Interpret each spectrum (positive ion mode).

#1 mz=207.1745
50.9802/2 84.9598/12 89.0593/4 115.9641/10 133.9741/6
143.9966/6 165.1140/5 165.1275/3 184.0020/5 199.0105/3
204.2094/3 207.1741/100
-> Best ion formula, uncertain: C14H23O+. This spectrum alone may not be enough to confirm it. Eluted at 3.5 min.

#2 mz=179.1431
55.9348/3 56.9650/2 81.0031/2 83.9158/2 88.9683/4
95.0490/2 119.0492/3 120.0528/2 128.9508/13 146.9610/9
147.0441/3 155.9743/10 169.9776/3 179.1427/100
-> Best ion formula, uncertain: C12H19O+. This spectrum alone may not be enough to confirm it. Eluted at 2.6 min.

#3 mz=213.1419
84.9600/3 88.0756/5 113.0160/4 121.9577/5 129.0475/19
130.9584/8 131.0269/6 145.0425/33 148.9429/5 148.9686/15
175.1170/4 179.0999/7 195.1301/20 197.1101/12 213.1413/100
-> Mass differences fit H2O to 195.1301. No formula scored well. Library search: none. Eluted at 3.2 min.

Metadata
MS platform: Q Exactive
Study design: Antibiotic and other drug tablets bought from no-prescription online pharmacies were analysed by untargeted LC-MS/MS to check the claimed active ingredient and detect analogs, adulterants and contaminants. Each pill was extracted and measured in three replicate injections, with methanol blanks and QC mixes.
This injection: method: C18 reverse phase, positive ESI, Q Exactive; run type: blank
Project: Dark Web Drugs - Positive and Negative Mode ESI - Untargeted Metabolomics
